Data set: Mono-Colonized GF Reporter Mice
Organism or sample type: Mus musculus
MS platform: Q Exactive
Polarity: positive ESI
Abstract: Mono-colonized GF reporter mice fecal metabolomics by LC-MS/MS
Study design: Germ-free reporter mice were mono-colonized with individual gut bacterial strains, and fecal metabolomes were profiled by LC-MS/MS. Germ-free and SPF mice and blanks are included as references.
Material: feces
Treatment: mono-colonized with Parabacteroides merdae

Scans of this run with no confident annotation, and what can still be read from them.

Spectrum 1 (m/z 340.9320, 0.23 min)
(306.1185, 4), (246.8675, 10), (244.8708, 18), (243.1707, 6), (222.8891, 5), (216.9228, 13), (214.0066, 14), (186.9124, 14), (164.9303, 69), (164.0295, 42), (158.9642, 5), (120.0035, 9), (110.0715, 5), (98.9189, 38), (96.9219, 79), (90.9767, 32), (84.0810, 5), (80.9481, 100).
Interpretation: Reads as inorganic or metal-containing ion. This scan alone may not settle the call.

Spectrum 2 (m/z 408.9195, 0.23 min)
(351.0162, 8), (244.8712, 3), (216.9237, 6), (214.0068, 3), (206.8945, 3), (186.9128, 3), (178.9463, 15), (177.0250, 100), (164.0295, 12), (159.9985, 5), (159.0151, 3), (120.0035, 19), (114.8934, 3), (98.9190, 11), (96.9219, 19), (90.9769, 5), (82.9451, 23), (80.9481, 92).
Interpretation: Reads as inorganic or metal-containing ion.

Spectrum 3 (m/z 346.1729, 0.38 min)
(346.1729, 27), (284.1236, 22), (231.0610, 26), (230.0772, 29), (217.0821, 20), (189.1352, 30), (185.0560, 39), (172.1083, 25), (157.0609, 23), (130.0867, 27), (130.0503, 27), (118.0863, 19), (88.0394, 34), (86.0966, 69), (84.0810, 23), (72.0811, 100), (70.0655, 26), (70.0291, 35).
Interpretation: Tentative composition C13H24N5O6+.
Annotated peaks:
- m/z 346.1729 C13H24N5O6+ precursor
- m/z 284.1236 C12H18N3O5+
- m/z 231.0610 C8H11N2O6+
- m/z 230.0772 C8H12N3O5+
- m/z 217.0821 C8H13N2O5+
- m/z 189.1352 C7H17N4O2+
- m/z 185.0560 C7H9N2O4+
- m/z 172.1083 C7H14N3O2+
- m/z 157.0609 C6H9N2O3+
- m/z 130.0867 C6H12NO2+
- m/z 130.0503 C5H8NO3+
- m/z 118.0863 C5H12NO2+
- m/z 88.0394 C3H6NO2+
- m/z 86.0966 C5H12N+
- m/z 84.0810 C5H10N+
- m/z 72.0811 C4H10N+
- m/z 70.0655 C4H8N+
- m/z 70.0291 C3H4NO+

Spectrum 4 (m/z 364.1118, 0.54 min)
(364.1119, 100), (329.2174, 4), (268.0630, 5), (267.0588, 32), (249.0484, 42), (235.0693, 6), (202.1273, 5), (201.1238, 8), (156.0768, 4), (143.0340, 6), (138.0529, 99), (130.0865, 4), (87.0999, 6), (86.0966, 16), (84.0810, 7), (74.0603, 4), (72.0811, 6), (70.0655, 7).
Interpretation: Likely formula C14H19N3O7 ([M+Na]+, ion C14H19N3NaO7+). This ion alone may not settle the call.
Annotated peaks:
- m/z 364.1119 C14H19N3NaO7+ precursor
- m/z 267.0588 C9H12N2NaO6+
- m/z 249.0484 C9H10N2NaO5+
- m/z 235.0693 C9H12N2NaO4+
- m/z 201.1238 C9H17N2O3+
- m/z 156.0768 C6H10N3O2+
- m/z 143.0340 C6H7O4+
- m/z 138.0529 C5H9NNaO2+
- m/z 130.0865 C6H12NO2+
- m/z 86.0966 C5H12N+
- m/z 84.0810 C5H10N+
- m/z 74.0603 C3H8NO+
- m/z 72.0811 C4H10N+
- m/z 70.0655 C4H8N+

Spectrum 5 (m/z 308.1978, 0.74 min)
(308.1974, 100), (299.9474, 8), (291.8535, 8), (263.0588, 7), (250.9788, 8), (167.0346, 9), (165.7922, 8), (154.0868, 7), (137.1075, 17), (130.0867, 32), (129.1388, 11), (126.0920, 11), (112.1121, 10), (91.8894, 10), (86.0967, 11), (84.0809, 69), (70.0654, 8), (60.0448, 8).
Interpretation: Tentative composition C16H26N3O3+. This scan alone may not settle the call.
Annotated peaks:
- m/z 308.1974 C16H26N3O3+ precursor
- m/z 154.0868 C8H12NO2+
- m/z 137.1075 C8H13N2+
- m/z 130.0867 C6H12NO2+
- m/z 129.1388 C7H17N2+
- m/z 126.0920 C7H12NO+
- m/z 112.1121 C7H14N+
- m/z 86.0967 C5H12N+
- m/z 84.0809 C5H10N+
- m/z 70.0654 C4H8N+
- m/z 60.0448 C2H6NO+

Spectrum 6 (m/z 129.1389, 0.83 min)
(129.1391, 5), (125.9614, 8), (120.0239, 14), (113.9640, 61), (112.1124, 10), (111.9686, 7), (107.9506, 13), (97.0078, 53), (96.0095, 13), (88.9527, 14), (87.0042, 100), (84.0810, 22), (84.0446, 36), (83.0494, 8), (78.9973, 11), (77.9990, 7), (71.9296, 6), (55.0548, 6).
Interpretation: The ion is C7H17N2+. This scan alone may not settle the call. Much of the strong signal is not assigned to this ion.

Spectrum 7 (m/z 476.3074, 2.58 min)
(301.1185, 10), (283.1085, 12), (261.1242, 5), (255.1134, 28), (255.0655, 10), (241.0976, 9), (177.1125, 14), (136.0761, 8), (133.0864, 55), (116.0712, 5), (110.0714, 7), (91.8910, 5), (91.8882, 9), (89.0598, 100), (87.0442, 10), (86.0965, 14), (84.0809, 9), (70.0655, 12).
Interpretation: [M+NH4]+ of C20H42O11, probably decaethylene glycol, OCCOCCOCCOCCOCCOCCOCCOCCOCCOCCO.
Annotated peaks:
- m/z 177.1125 C8H17O4+
- m/z 133.0864 C6H13O3+
- m/z 89.0598 C4H9O2+
- m/z 87.0442 C4H7O2+
Structure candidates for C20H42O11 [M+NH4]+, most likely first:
- decaethylene glycol, OCCOCCOCCOCCOCCOCCOCCOCCOCCOCCO (0.85)
- none of these (0.15)

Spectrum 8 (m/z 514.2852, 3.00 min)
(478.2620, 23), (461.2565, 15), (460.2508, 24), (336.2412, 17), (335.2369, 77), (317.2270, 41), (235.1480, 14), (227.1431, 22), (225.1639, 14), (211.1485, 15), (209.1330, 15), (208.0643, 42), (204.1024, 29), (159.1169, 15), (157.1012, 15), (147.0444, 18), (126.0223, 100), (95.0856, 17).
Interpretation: Tentatively 7-oxo-taurodeoxycholate, CC(CCC(=O)NCCS(=O)(=O)O)C1CCC2C3C(=O)CC4CC(O)CCC4(C)C3CC(O)C12C (C26H43NO7S, [M+H]+).
Annotated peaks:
- m/z 478.2620 C26H40NO5S+
- m/z 461.2565 C23H41O7S+
- m/z 460.2508 C26H38NO4S+
- m/z 335.2369 C24H31O+
- m/z 317.2270 C24H29+
- m/z 235.1480 C18H19+
- m/z 227.1431 C16H19O+
- m/z 225.1639 C17H21+
- m/z 211.1485 C16H19+
- m/z 209.1330 C16H17+
- m/z 208.0643 C7H14NO4S+
- m/z 204.1024 C12H14NO2+
- m/z 159.1169 C12H15+
- m/z 157.1012 C12H13+
- m/z 147.0444 C9H7O2+
- m/z 126.0223 C2H8NO3S+
- m/z 95.0856 C7H11+
Structure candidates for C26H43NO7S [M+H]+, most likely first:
- 7-oxo-taurodeoxycholate, CC(CCC(=O)NCCS(=O)(=O)O)C1CCC2C3C(=O)CC4CC(O)CCC4(C)C3CC(O)C12C (0.51)
- none of these (0.49)
